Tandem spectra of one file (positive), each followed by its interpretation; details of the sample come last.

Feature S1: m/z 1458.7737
481.2938 (int. 100) "C30H41O5+" / 499.3049 (int. 45) "C30H43O6+" / 463.2827 (int. 34) "C30H39O4+" / 97.0645 (int. 10) "C6H9O+" / 788.6476 (int. 8) / 161.1319 (int. 7) "C12H17+" / 111.0801 (int. 6) "C7H11O+" / 207.0114 (int. 6) /
161.0961 (int. 6) "C11H13O+" / 95.0490 (int. 6) "C6H7O+"
Identity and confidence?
Likely Cucurbitacin B 2-O-beta-D-glucoside, CC(=O)OC(C)(C)C=CC(=O)C(C)(O)C1C(O)CC2(C)C3CC=C4C(CC(OC5OC(CO)C(O)C(O)C5O)C(=O)C4(C)C)C3(C)C(=O)CC12C or a close isomer (C38H56O13, [2M+NH4]+). Class: Steroids and steroid derivatives. This ion alone may not settle the call. Retention 226 s.

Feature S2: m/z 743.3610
683.3389 (int. 100) "C36H52NaO11+" / 743.3597 (int. 61) "C38H56NaO13+ (precursor)" / 351.1414 (int. 24) "C16H24NaO7+" / 529.2365 (int. 1) / 113.0960 (int. 1) / 486.3299 (int. 1) / 203.1864 (int. 1) / 616.5396 (int. 1)
Best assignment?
Likely Cucurbitacin B 2-O-beta-D-glucoside, CC(=O)OC(C)(C)C=CC(=O)C(C)(O)C1C(O)CC2(C)C3CC=C4C(CC(OC5OC(CO)C(O)C(O)C5O)C(=O)C4(C)C)C3(C)C(=O)CC12C or a close isomer (C38H56O13, [M+Na]+). Class: Steroids and steroid derivatives. Retention 219 s.
Possible structures for C38H56O13 [M+Na]+ (probability): Cucurbitacin B 2-O-beta-D-glucoside, CC(=O)OC(C)(C)C=CC(=O)C(C)(O)C1C(O)CC2(C)C3CC=C4C(CC(OC5OC(CO)C(O)C(O)C5O)C(=O)C4(C)C)C3(C)C(=O)CC12C, p=0.49; CC(=O)OC(C)(C)C=CC(=O)C(C)(O)C1C(OC2OC(CO)C(O)C(O)C2O)CC2(C)C3CC=C4C(CC(O)C(=O)C4(C)C)C3(C)C(=O)CC12C, p=0.05; CC(=O)OC(C)(C)C=CC(=O)C(C)(O)C1C(O)CC2(C)C3CC=C4C(CC5OC6OC(CO)C(O)C(O)C6OC5(O)C4(C)C)C3(C)C(=O)CC12C, p=0.05; none of these, p=0.41

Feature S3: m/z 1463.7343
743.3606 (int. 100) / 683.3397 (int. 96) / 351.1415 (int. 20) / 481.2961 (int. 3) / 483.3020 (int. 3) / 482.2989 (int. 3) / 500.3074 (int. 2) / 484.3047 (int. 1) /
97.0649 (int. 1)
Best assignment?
Best ion formula, uncertain: C76H112NaO26+. Much of the strong signal is not assigned to this ion. Retention 222 s.

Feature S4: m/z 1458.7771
481.2942 (int. 100) "C30H41O5+" / 625.3365 (int. 68) / 463.2838 (int. 46) "C30H39O4+" / 643.3471 (int. 39) / 95.0490 (int. 31) "C6H7O+" / 607.3259 (int. 28) / 161.0958 (int. 23) "C11H13O+" / 111.0802 (int. 21) "C7H11O+" /
135.0800 (int. 20) "C9H11O+" / 445.2718 (int. 20) "C30H37O3+"
What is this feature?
[2M+NH4]+ of C38H56O13; a weak lead is Cucurbitacin B 2-O-beta-D-glucoside, CC(=O)OC(C)(C)C=CC(=O)C(C)(O)C1C(O)CC2(C)C3CC=C4C(CC(OC5OC(CO)C(O)C(O)C5O)C(=O)C4(C)C)C3(C)C(=O)CC12C or something close to it. Class: Steroids and steroid derivatives. This ion alone may not settle the call. Retention 210 s.

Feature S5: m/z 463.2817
463.2820 (int. 100) "C30H39O4+ (precursor)" / 95.0490 (int. 92) "C6H7O+" / 161.0961 (int. 37) "C11H13O+" / 187.1110 (int. 29) "C13H15O+" / 135.0801 (int. 25) "C9H11O+" / 159.1169 (int. 24) "C12H15+" / 105.0697 (int. 14) "C8H9+" / 145.1012 (int. 12) "C11H13+" /
175.1121 (int. 11) "C12H15O+" / 171.1162 (int. 11) "C13H15+"
What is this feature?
Best ion formula, uncertain: C30H39O4+. Retention 211 s.
Possible structures for C30H42O6 [M+H-2H2O]+ (probability): C=C(C)C=CC(=O)C(C)(O)C1C(O)CC2(C)C3CC=C4C(CC(O)C(=O)C4(C)C)C3(C)C(=O)CC12C, p=0.29; none of these, p=0.71

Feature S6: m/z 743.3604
683.3396 (int. 100) "C36H52NaO11+" / 743.3605 (int. 48) "C38H56NaO13+ (precursor)" / 351.1412 (int. 28) "C16H24NaO7+" / 529.2391 (int. 2)
Identity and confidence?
Likely Cucurbitacin B 2-O-beta-D-glucoside, CC(=O)OC(C)(C)C=CC(=O)C(C)(O)C1C(O)CC2(C)C3CC=C4C(CC(OC5OC(CO)C(O)C(O)C5O)C(=O)C4(C)C)C3(C)C(=O)CC12C or a close isomer (C38H56O13, [M+Na]+). Class: Steroids and steroid derivatives. Retention 225 s.
Possible structures for C38H56O13 [M+Na]+ (probability): Cucurbitacin B 2-O-beta-D-glucoside, CC(=O)OC(C)(C)C=CC(=O)C(C)(O)C1C(O)CC2(C)C3CC=C4C(CC(OC5OC(CO)C(O)C(O)C5O)C(=O)C4(C)C)C3(C)C(=O)CC12C, p=0.49; CC(=O)OC(C)(C)C=CC(=O)C(C)(O)C1C(OC2OC(CO)C(O)C(O)C2O)CC2(C)C3CC=C4C(CC(O)C(=O)C4(C)C)C3(C)C(=O)CC12C, p=0.05; CC(=O)OC(C)(C)C=CC(=O)C(C)(O)C1C(O)CC2(C)C3CC=C4C(CC5OC6OC(CO)C(O)C(O)C6OC5(O)C4(C)C)C3(C)C(=O)CC12C, p=0.05; none of these, p=0.41

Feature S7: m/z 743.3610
683.3393 (int. 100) "C36H52NaO11+" / 743.3621 (int. 50) "C38H56NaO13+ (precursor)" / 351.1414 (int. 33) "C16H24NaO7+" / 214.0191 (int. 2) / 201.0621 (int. 2) / 79.0059 (int. 2)
Annotation?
Likely Cucurbitacin B 2-O-beta-D-glucoside, CC(=O)OC(C)(C)C=CC(=O)C(C)(O)C1C(O)CC2(C)C3CC=C4C(CC(OC5OC(CO)C(O)C(O)C5O)C(=O)C4(C)C)C3(C)C(=O)CC12C or a close isomer (C38H56O13, [M+Na]+). Class: Steroids and steroid derivatives. Retention 231 s.
Possible structures for C38H56O13 [M+Na]+ (probability): Cucurbitacin B 2-O-beta-D-glucoside, CC(=O)OC(C)(C)C=CC(=O)C(C)(O)C1C(O)CC2(C)C3CC=C4C(CC(OC5OC(CO)C(O)C(O)C5O)C(=O)C4(C)C)C3(C)C(=O)CC12C, p=0.17; CC(=O)OC(C)(C)C=CC(=O)C(C)(O)C1C(OC2OC(CO)C(O)C(O)C2O)CC2(C)C3CC=C4C(CC(O)C(=O)C4(C)C)C3(C)C(=O)CC12C, p=0.03; none of these, p=0.80

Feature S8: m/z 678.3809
481.2947 (int. 100) "C30H41O5+" / 463.2810 (int. 42) / 95.0491 (int. 29) "C6H7O+" / 161.0961 (int. 25) "C11H13O+" / 145.1011 (int. 23) "C11H13+" / 189.1269 (int. 22) "C13H17O+" / 175.1114 (int. 14) "C12H15O+" / 421.2712 (int. 13) "C28H37O3+" /
171.1163 (int. 13) "C13H15+" / 97.0647 (int. 13) "C6H9O+"
What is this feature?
Ion C36H56NO11+, likely [M+NH4]+ of C36H52O11; structure open. Class: Steroids and steroid derivatives. This scan alone may not settle the call. Retention 226 s.

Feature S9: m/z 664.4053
467.3148 (int. 100) "C30H43O4+" / 325.2155 (int. 80) "C22H29O2+" / 189.1270 (int. 75) "C13H17O+" / 109.1010 (int. 59) "C8H13+" / 147.1165 (int. 45) "C11H15+" / 385.2368 (int. 44) "C24H33O4+" / 449.3040 (int. 35) / 343.2264 (int. 33) "C22H31O3+" /
367.2263 (int. 32) "C24H31O3+" / 149.0959 (int. 22) "C10H13O+"
What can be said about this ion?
Ion C36H58NO10+, likely [M+NH4]+ of C36H54O10; structure open. Class: Steroids and steroid derivatives. Retention 250 s.
Possible structures for C36H54O10 [M+NH4]+ (probability): CC(C)=CC1CC(C)(O)C2C(CC3(C)C4CC=C5C(CC(OC6OC(CO)C(O)C(O)C6O)C(=O)C5(C)C)C4(C)C(=O)CC23C)O1 (in silico), p=0.12; none of these, p=0.88

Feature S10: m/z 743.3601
683.3385 (int. 100) "C36H52NaO11+" / 743.3594 (int. 46) "C38H56NaO13+ (precursor)" / 351.1401 (int. 24) "C16H24NaO7+" / 379.3483 (int. 2) / 80.0618 (int. 1)
What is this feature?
Likely Cucurbitacin B 2-O-beta-D-glucoside, CC(=O)OC(C)(C)C=CC(=O)C(C)(O)C1C(O)CC2(C)C3CC=C4C(CC(OC5OC(CO)C(O)C(O)C5O)C(=O)C4(C)C)C3(C)C(=O)CC12C or a close isomer (C38H56O13, [M+Na]+). Class: Steroids and steroid derivatives. Retention 214 s.
Possible structures for C38H56O13 [M+Na]+ (probability): Cucurbitacin B 2-O-beta-D-glucoside, CC(=O)OC(C)(C)C=CC(=O)C(C)(O)C1C(O)CC2(C)C3CC=C4C(CC(OC5OC(CO)C(O)C(O)C5O)C(=O)C4(C)C)C3(C)C(=O)CC12C, p=0.18; none of these, p=0.82

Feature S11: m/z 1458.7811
481.2943 (int. 100) "C30H41O5+" / 499.3048 (int. 49) "C30H43O6+" / 463.2836 (int. 38) "C30H39O4+" / 95.0491 (int. 14) "C6H7O+" / 189.1270 (int. 12) "C13H17O+" / 161.0960 (int. 11) "C11H13O+" / 97.0648 (int. 10) "C6H9O+" / 111.0803 (int. 9) "C7H11O+" /
445.2723 (int. 8) "C30H37O3+" / 421.2739 (int. 7) "C28H37O3+"
Annotation?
[2M+NH4]+ of C38H56O13; a weak lead is Cucurbitacin B 2-O-beta-D-glucoside, CC(=O)OC(C)(C)C=CC(=O)C(C)(O)C1C(O)CC2(C)C3CC=C4C(CC(OC5OC(CO)C(O)C(O)C5O)C(=O)C4(C)C)C3(C)C(=O)CC12C or something close to it. Class: Steroids and steroid derivatives. This ion alone may not settle the call. Retention 225 s.

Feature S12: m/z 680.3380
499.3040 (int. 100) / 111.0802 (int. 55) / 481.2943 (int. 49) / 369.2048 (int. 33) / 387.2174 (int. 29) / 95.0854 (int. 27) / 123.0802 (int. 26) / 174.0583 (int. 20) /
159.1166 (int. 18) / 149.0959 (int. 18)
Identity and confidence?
By mass alone: 159.1166 C12H15+, 149.0959 C10H13O+, 123.0802 C8H11O+, 111.0802 C7H11O+, 95.0854 C7H11+. Tentative formulas, best first: C31H55NO13P+ 0.09. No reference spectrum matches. Retention 209 s.

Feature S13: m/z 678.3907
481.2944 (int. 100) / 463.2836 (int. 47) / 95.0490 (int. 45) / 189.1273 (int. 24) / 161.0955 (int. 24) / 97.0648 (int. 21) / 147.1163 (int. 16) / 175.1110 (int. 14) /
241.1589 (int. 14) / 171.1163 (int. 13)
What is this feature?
By mass alone: 171.1163 C13H15+, 147.1163 C11H15+, 97.0648 C6H9O+, 95.0490 C6H7O+. Formula: undetermined. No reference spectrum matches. Retention 225 s.

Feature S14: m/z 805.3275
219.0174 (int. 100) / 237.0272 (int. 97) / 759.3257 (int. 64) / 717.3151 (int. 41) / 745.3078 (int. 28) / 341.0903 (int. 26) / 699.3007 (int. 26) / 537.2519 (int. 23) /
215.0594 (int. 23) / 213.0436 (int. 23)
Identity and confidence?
Losses from the precursor: C2H4O2 to 745.3078. Formula: undetermined. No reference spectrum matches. Retention 209 s.

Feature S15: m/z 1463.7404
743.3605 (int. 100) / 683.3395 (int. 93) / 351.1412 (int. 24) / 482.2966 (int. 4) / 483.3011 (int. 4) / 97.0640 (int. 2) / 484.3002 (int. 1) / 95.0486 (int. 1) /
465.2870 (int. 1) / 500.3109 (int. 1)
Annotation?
Best ion formula, uncertain: C76H112NaO26+. Much of the strong signal is not assigned to this ion. Retention 224 s.

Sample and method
Source: Cucumis melo and Bacillus subtilis
Instrument: Q Exactive
Preparation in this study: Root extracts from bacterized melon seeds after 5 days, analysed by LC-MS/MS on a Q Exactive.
Run details: setting: root position: inicio; time: 5 days; material: seed root; genotype: pks knockout
Dataset: Bacterized roots 3
